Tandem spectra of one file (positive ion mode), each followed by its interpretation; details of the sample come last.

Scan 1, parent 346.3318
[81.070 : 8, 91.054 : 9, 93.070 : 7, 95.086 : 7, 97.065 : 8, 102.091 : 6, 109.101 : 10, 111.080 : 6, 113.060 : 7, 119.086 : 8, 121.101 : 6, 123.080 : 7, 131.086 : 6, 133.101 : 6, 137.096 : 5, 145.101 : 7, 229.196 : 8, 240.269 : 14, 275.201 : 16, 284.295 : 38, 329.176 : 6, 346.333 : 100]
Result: Fragments with one fitting formula: 145.101 C11H13+, 137.096 C9H13O+, 133.101 C10H13+, 131.086 C10H11+, 121.101 C9H13+, 119.086 C9H11+, 113.060 C6H9O2+, 111.080 C7H11O+, 109.101 C8H13+, 102.091 C5H12NO+, 97.065 C6H9O+, 95.086 C7H11+, 93.070 C7H9+, 91.054 C7H7+, 81.070 C6H9+. Possible markers: 91.054 (benzyl or tropylium). Retention time: 586 s.

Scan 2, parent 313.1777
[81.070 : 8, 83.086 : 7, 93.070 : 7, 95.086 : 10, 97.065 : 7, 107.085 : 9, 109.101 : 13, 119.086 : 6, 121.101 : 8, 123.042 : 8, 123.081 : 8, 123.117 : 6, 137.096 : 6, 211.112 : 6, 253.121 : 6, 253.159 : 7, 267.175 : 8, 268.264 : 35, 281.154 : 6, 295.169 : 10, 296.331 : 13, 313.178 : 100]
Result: Fragments with one fitting formula: 137.096 C9H13O+, 123.117 C9H15+, 121.101 C9H13+, 119.086 C9H11+, 109.101 C8H13+, 107.085 C8H11+, 97.065 C6H9O+, 95.086 C7H11+, 93.070 C7H9+, 83.086 C6H11+, 81.070 C6H9+. Retention time: 594 s.

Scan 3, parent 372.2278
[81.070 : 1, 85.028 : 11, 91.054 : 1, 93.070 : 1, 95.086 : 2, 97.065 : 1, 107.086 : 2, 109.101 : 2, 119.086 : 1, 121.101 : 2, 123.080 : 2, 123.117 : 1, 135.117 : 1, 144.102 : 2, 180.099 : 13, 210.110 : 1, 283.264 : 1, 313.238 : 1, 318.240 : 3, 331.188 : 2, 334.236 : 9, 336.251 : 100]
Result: Mass differences fit HCl to 336.251. Fragments with one fitting formula: 85.028 C4H5O2+. Retention time: 599 s.

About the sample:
Source given for the study: environmental samples
Mass spectrometer: Q Exactive
Study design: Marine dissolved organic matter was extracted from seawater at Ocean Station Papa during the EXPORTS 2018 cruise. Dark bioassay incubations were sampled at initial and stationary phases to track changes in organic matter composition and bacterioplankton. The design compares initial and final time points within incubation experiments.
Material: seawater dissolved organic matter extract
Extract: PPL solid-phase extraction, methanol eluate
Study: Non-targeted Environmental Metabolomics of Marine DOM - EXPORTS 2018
